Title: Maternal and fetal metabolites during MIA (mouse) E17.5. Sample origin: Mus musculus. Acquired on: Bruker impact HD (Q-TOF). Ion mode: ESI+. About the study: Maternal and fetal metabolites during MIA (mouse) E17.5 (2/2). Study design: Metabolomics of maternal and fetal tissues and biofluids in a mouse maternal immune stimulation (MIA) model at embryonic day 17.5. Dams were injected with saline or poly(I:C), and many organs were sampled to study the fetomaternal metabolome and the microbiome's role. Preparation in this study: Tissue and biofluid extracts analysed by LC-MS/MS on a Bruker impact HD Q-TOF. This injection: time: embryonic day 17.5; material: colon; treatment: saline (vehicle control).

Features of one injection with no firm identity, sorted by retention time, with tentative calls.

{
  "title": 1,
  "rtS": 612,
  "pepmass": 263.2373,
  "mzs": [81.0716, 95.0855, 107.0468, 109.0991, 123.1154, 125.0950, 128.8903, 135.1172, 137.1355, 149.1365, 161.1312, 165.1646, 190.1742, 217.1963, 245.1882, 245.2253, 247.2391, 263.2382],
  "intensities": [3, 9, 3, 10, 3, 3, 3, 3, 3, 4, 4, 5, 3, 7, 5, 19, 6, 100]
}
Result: Ion formula C18H31O+; adduct and structure open. May be an in-source fragment.

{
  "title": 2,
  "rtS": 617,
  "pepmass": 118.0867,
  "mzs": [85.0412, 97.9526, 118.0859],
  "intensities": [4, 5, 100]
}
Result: Best ion formula, uncertain: C5H12NO2+. A better scan would help confirm this.

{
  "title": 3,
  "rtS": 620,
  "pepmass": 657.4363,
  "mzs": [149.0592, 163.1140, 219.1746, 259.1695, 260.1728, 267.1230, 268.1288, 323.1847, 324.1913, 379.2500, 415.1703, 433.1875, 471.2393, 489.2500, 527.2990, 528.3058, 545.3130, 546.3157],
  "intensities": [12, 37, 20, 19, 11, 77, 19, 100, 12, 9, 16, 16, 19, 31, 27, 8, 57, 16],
  "label": ["C9H9O2+", "", "C15H23O+", "C17H23O2+", "", "C14H19O5+", "", "", "", "C22H35O5+", "", "C23H29O8+", "C27H35O7+", "C27H37O8+", "", "", "C31H45O8+", ""]
}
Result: Ion formula C39H61O8+; adduct and structure open. (p = 0.96)

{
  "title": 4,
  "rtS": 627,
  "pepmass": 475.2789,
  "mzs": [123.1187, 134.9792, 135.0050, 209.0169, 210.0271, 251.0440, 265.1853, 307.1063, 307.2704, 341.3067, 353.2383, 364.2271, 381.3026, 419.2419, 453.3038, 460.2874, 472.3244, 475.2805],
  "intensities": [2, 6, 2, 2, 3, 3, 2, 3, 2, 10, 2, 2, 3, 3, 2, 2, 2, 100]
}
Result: Ion formula C22H45NaO7P+; adduct and structure open. A better scan would help confirm this.

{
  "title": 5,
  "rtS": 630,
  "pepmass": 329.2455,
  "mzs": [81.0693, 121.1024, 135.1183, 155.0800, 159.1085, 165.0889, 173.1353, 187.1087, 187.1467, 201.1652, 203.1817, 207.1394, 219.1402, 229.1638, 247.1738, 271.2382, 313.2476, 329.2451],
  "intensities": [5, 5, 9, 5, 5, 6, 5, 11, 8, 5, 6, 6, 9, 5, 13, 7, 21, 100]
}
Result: Best ion formula, uncertain: C20H34NaO2+. A better scan would help confirm this.

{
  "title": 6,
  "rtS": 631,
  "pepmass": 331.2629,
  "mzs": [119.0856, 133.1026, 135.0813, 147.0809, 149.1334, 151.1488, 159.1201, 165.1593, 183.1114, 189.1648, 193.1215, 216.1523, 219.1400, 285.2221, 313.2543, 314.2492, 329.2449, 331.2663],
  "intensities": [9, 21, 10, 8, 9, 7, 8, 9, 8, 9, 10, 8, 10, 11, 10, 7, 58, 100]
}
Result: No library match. No formula scored well. Losses from the precursor: C2H6O to 285.2221. By mass alone: 151.1488 C11H19+, 149.1334 C11H17+, 135.0813 C9H11O+, 119.0856 C9H11+.

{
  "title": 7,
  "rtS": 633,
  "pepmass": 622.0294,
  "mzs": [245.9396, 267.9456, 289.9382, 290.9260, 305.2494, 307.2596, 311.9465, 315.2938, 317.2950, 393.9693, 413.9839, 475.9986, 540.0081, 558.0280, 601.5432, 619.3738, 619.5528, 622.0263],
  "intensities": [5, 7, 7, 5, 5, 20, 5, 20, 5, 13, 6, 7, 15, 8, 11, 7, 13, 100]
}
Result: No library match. No formula scored well.

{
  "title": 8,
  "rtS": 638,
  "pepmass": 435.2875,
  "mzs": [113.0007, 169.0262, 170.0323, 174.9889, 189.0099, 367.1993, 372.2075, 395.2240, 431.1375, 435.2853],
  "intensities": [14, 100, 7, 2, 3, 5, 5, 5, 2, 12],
  "label": ["CH6O4P+", "C4H10O5P+", "", "", "", "", "", "", "", "C22H44O6P+ precursor"]
}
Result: Ion C22H44O6P+, likely [M+H]+ of C22H43O6P; structure open. A better scan would help confirm this. (p = 0.90).
Structure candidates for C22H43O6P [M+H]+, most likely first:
CCCCCCCCC=CCCCCCCC=COCC(O)COP(=O)(O)OC (in silico) (0.13)
other (0.87)

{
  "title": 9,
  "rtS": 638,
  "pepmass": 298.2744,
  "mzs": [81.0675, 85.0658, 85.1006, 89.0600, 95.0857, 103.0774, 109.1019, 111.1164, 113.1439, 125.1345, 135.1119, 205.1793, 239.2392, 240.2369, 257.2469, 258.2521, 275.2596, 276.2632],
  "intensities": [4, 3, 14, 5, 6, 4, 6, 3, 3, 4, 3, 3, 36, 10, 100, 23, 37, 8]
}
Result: Ion formula C18H36NO2+; adduct and structure open. This ion alone may not settle the call.

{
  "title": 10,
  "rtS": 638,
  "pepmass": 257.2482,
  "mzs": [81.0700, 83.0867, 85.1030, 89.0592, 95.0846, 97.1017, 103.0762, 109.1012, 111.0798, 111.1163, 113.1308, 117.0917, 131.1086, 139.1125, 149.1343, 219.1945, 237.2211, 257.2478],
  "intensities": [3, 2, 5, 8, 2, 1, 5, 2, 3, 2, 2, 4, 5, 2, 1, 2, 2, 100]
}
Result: Ion formula C16H33O2+; adduct and structure open.

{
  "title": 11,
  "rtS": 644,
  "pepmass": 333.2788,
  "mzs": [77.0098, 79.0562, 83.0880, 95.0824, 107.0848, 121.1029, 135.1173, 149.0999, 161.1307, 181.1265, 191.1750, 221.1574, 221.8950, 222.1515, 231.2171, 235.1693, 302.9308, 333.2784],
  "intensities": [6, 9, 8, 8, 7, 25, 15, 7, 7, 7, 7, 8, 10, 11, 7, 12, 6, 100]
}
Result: Ion formula C22H37O2+; adduct and structure open.

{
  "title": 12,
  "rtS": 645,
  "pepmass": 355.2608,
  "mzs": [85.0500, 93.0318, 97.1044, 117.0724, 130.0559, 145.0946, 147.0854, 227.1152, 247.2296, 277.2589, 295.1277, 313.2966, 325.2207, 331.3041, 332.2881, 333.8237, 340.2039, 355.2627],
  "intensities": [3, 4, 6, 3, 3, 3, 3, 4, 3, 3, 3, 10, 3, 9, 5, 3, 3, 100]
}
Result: Ion formula C22H36NaO2+; adduct and structure open. This ion alone may not settle the call.

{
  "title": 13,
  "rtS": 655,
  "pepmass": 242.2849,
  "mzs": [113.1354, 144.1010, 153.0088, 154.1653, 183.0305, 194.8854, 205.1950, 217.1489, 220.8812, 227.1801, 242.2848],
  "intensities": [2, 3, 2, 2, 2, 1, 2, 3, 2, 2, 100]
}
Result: Best ion formula, uncertain: C16H36N+.

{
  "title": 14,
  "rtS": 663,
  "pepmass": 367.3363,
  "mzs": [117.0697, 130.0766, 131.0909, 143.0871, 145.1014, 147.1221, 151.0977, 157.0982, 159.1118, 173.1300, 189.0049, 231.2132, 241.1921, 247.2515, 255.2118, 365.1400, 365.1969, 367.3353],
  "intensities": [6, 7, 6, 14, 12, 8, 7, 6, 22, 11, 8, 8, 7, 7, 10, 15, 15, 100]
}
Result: Ion formula C27H43+; adduct and structure open. A better scan would help confirm this.

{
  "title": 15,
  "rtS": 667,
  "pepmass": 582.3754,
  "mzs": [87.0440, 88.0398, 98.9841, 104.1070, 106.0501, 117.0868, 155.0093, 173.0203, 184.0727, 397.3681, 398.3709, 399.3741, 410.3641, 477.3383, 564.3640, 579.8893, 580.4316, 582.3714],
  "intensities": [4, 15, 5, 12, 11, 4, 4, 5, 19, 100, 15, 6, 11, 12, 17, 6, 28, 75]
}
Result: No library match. Formula candidates: C30H52N3O8+ 0.67. The first would be C30H51N3O8 as [M+H]+. Under C30H52N3O8+: assigned ions: 564.3640 C30H50N3O7+, 410.3641 C25H48NO3+, 397.3681 C25H49O3+, 184.0727 C7H10N3O3+, 173.0203 C5H5N2O5+, 155.0093 C5H3N2O4+, 106.0501 C3H8NO3+, 104.1070 C5H14NO+, 88.0398 C3H6NO2+, 87.0440 C4H7O2+.

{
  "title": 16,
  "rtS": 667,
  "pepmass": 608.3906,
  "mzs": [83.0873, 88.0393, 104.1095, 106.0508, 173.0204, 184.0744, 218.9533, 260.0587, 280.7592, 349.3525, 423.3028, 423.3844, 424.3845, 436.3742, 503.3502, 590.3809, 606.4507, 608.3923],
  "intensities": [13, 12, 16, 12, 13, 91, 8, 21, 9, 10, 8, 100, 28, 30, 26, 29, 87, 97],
  "label": ["", "C3H6NO2+", "", "C3H8NO3+", "", "C5H15NO4P+", "", "", "", "", "", "C27H51O3+", "", "", "C27H52O6P+", "", "", "C30H59NO9P+ precursor"]
}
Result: Likely the lipid LPS 24:1 (C30H58NO9P, [M+H]+). A better scan would help confirm this. (p = 0.83)

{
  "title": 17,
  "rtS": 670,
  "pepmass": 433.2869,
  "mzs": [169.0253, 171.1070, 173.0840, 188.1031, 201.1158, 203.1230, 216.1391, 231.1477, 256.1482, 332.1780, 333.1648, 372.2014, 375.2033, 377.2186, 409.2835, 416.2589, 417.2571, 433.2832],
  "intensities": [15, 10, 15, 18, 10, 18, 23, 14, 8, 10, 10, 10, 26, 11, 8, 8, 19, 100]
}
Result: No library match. No formula scored well. By mass alone: 169.0253 C6H5N2O4+.

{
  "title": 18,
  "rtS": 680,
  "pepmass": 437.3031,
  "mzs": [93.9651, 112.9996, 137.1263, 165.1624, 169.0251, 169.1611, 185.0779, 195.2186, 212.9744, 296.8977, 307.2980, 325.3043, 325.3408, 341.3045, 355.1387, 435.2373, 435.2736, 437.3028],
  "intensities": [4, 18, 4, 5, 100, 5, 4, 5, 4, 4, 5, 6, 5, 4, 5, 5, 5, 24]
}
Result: Best ion formula, uncertain: C22H46O6P+.

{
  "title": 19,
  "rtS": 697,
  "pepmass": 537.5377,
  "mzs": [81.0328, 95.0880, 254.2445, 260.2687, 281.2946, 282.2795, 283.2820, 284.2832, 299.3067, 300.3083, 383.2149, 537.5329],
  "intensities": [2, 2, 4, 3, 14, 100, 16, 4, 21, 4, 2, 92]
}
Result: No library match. Formula candidates: C34H69N2O2+ 0.09.

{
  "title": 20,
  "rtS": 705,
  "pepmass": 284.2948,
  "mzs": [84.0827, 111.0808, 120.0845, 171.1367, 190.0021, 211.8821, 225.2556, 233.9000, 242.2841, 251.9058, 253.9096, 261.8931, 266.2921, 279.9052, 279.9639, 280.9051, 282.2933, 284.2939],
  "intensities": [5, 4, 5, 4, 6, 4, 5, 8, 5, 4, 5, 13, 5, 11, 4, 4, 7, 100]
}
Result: Best ion formula, uncertain: C18H38NO+.

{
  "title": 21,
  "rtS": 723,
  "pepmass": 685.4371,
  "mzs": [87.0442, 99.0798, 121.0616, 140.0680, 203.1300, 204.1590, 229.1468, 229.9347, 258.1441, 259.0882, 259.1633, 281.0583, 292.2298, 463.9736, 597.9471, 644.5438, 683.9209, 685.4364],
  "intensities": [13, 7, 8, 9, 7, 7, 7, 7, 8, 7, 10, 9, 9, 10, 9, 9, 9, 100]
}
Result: Best ion formula, uncertain: C42H63NaO4P+. This ion alone may not settle the call.

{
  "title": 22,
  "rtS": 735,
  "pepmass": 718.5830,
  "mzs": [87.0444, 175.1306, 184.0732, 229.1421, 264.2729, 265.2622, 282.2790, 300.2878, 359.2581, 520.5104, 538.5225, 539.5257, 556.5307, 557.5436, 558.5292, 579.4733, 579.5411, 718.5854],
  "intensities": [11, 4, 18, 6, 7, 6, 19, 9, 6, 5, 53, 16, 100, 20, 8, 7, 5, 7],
  "label": ["C4H7O2+", "", "C9H12O4+•", "", "", "", "C18H36NO+", "", "C23H35O3+", "C34H66NO2+", "C34H68NO3+", "", "C34H70NO4+", "", "", "", "", "C40H80NO9+ precursor"]
}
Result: Tentatively the lipid HexCer 34:0;O3 (C40H79NO9, [M+H]+). A better scan would help confirm this. (p = 0.51)

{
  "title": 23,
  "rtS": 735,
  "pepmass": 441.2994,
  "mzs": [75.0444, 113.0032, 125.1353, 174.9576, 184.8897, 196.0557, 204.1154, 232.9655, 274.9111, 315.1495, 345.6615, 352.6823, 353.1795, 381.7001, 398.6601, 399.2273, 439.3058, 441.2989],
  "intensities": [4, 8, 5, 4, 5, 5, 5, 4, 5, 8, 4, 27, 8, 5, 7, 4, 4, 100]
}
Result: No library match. No formula scored well. By mass alone: 75.0444 C3H7O2+.

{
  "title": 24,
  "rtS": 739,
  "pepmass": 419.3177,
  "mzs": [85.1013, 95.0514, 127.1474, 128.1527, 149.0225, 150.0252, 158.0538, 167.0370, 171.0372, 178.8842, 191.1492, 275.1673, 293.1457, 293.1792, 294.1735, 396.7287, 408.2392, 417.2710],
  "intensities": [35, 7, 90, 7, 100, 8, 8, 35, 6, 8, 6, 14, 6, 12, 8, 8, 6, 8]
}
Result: Ion formula C26H43O4+; adduct and structure open. A better scan would help confirm this.

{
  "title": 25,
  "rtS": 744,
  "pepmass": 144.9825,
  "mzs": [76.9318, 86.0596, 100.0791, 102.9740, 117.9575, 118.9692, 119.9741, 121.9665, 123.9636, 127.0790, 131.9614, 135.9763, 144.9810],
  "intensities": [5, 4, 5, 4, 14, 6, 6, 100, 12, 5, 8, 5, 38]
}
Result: Reads as inorganic or metal-containing ion. (p = 0.80)
